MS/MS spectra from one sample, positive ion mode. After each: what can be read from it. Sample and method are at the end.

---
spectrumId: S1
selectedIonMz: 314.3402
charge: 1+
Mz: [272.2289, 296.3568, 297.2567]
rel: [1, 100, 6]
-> Tentative composition C20H44NO+. Much of the strong signal is not assigned to this ion. Eluted at 38.0 min.

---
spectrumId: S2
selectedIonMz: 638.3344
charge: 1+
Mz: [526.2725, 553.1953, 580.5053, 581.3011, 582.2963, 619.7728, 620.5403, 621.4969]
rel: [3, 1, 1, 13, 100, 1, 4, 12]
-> Tentative composition C33H54NO7P2+. This ion alone may not settle the call. Much of the strong signal is not assigned to this ion. Eluted at 38.0 min.

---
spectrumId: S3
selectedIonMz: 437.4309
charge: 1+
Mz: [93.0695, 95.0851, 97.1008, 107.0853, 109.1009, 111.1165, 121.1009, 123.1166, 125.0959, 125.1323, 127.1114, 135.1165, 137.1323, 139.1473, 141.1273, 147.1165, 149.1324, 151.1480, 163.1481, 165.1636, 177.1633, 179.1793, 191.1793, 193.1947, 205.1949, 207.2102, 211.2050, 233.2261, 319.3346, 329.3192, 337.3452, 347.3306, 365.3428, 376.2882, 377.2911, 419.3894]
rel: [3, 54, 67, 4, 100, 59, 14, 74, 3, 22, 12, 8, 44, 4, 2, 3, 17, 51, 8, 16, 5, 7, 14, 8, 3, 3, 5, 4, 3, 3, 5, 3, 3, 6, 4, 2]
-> Ion C29H57O2+, likely [M+H]+ of C29H56O2; structure open. Eluted at 38.1 min.
Peak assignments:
- 337.3452 C23H45O+
- 211.2050 C14H27O+
- 193.1947 C14H25+
- 191.1793 C14H23+
- 179.1793 C13H23+
- 177.1633 C13H21+
- 165.1636 C12H21+
- 163.1481 C12H19+
- 151.1480 C11H19+
- 149.1324 C11H17+
- 139.1473 C10H19+
- 137.1323 C10H17+
- 135.1165 C10H15+
- 127.1114 C8H15O+
- 125.1323 C9H17+
- 123.1166 C9H15+
- 121.1009 C9H13+
- 111.1165 C8H15+
- 109.1009 C8H13+
- 107.0853 C8H11+
- 97.1008 C7H13+
- 95.0851 C7H11+

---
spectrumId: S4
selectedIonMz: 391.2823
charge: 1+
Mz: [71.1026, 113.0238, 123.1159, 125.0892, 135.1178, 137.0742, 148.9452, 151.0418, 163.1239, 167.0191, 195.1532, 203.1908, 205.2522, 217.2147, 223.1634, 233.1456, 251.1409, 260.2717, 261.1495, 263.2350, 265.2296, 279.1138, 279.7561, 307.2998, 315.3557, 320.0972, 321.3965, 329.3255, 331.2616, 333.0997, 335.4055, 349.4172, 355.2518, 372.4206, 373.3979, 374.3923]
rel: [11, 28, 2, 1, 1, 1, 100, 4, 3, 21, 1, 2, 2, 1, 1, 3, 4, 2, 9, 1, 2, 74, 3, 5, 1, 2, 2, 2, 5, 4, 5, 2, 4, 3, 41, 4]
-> Tentative composition C24H39O4+. Much of the strong signal is not assigned to this ion. Eluted at 38.2 min.

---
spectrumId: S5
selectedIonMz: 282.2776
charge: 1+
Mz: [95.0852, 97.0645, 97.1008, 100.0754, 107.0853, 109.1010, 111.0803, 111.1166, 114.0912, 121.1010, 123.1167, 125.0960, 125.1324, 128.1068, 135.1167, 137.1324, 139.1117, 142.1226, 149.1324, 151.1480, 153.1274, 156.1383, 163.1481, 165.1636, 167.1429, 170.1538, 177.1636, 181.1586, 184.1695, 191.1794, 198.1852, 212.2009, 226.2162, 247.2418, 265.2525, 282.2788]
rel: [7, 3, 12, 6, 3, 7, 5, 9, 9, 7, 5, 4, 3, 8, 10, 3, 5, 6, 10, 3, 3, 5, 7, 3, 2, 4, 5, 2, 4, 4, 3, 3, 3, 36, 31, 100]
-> Tentatively the lipid FA 18:1 amide (C18H35NO, [M+H]+). Eluted at 38.3 min.
Peak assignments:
- 282.2788 C18H36NO+ precursor
- 265.2525 C18H33O+ loss of NH3
- 247.2418 C18H31+ loss of H2O + NH3
- 226.2162 C14H28NO+ loss of C4H8
- 212.2009 C13H26NO+ loss of C5H10
- 198.1852 C12H24NO+ loss of C6H12
- 184.1695 C11H22NO+ loss of C7H14
- 181.1586 C12H21O+
- 170.1538 C10H20NO+
- 167.1429 C11H19O+
- 165.1636 C12H21+
- 156.1383 C9H18NO+
- 153.1274 C10H17O+
- 151.1480 C11H19+
- 149.1324 C11H17+
- 142.1226 C8H16NO+
- 139.1117 C9H15O+
- 137.1324 C10H17+
- 135.1167 C10H15+
- 128.1068 C7H14NO+
- 125.1324 C9H17+
- 125.0960 C8H13O+
- 123.1167 C9H15+
- 121.1010 C9H13+
- 114.0912 C6H12NO+
- 111.1166 C8H15+
- 111.0803 C7H11O+
- 109.1010 C8H13+
- 107.0853 C8H11+
- 100.0754 C5H10NO+
- 97.1008 C7H13+
- 97.0645 C6H9O+
- 95.0852 C7H11+

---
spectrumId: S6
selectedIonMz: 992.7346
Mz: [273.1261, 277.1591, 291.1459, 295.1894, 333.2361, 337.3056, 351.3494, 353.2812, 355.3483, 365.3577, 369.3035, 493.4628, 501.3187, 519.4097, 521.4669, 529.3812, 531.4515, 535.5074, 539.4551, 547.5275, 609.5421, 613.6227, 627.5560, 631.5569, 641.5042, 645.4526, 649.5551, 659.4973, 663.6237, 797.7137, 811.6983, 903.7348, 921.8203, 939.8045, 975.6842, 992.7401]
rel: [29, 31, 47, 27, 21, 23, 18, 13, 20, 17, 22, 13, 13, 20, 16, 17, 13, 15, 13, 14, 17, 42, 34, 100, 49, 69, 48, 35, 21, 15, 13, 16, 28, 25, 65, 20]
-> Tentative composition C57H102NO12+. A better scan would help confirm this. Eluted at 38.3 min.

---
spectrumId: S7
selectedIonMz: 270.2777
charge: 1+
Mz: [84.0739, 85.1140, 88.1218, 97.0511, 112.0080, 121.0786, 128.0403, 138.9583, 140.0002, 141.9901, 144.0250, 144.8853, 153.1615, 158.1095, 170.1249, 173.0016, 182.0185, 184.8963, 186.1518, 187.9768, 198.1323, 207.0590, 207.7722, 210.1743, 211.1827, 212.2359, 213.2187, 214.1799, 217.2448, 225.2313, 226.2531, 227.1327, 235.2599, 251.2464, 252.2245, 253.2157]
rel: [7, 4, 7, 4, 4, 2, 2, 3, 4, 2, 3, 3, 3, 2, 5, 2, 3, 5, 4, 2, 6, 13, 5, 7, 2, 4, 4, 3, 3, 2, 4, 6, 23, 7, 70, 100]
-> Tentative composition C17H36NO+. Much of the strong signal is not assigned to this ion. Eluted at 38.4 min.

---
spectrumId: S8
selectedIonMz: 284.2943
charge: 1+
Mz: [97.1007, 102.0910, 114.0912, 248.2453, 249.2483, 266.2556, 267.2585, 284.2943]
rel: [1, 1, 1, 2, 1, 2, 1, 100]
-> Tentative composition C18H38NO+. Eluted at 38.4 min.

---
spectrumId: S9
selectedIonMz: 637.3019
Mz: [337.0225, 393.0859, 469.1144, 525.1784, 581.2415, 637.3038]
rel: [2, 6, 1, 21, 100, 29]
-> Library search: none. Tentative formulas, best first: C33H49O10S+ (score 0.17, explains 100%). Precursor loses C4H8 to 581.2415. Eluted at 38.5 min.

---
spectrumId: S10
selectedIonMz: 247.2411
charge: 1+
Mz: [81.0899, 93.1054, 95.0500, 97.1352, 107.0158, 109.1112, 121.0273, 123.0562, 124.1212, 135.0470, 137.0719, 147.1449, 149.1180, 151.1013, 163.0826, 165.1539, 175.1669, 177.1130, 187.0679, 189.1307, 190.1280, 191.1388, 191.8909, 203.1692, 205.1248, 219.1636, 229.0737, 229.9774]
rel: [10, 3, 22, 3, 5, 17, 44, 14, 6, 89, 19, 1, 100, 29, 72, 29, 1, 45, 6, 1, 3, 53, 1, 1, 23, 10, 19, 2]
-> Ion formula C18H31+; adduct and structure open. A better scan would help confirm this. Much of the strong signal is not assigned to this ion. Eluted at 38.5 min.

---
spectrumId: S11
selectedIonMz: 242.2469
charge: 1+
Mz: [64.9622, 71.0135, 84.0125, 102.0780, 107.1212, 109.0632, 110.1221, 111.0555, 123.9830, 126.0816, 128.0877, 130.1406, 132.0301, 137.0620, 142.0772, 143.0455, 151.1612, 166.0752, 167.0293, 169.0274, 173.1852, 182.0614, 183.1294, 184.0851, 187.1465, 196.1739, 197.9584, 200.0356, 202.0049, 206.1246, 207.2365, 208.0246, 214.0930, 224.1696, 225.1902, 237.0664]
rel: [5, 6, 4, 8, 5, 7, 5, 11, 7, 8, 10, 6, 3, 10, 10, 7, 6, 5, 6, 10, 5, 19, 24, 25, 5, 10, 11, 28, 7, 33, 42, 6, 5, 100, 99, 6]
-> Tentative composition C15H32NO+. A better scan would help confirm this. Much of the strong signal is not assigned to this ion. Eluted at 38.6 min.

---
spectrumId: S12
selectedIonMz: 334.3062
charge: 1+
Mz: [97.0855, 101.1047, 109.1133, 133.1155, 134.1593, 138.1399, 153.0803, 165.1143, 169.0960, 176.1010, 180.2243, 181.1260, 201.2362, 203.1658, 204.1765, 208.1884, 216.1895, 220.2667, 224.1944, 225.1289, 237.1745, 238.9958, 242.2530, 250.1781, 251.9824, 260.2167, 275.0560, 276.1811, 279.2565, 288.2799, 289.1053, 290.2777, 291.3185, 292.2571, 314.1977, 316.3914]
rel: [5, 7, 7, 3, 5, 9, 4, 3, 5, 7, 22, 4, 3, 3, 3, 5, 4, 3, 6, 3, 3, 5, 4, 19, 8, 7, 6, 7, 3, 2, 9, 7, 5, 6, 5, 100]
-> Tentative composition C20H41NNaO+. This ion alone may not settle the call. Eluted at 38.7 min.

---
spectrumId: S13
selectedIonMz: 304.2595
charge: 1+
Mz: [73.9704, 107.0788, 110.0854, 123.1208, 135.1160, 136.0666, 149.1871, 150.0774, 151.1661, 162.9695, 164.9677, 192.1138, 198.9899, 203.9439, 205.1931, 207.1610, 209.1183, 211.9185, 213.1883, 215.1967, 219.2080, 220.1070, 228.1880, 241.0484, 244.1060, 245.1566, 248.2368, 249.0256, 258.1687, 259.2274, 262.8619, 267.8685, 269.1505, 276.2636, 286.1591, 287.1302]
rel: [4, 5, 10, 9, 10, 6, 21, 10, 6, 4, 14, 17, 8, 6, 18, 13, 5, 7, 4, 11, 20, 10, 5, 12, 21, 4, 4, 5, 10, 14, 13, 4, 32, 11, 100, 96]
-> Ion formula C18H35NNaO+; adduct and structure open. This ion alone may not settle the call. Much of the strong signal is not assigned to this ion. Eluted at 38.8 min.

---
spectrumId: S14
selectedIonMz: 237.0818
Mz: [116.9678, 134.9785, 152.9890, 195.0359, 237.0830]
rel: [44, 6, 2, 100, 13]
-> Reads as calcium adduct ion (CaC8H21O3S+). Eluted at 38.9 min.

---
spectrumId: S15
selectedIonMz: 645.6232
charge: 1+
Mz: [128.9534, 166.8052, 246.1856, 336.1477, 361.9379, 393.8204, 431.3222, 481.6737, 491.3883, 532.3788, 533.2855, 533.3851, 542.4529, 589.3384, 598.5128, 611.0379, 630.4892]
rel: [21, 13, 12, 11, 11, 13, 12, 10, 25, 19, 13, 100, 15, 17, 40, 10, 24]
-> Tentative composition C40H82N2NaO2+. This ion alone may not settle the call. Eluted at 38.9 min.

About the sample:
Species: Homo sapiens
MS platform: LTQ Orbitrap Velos
Sample metadata: treatment: MERS-CoV delta35 mutant infection; time: 18 hours; material: Calu-3 2B4 cells; method: lipidomics, positive mode
Study: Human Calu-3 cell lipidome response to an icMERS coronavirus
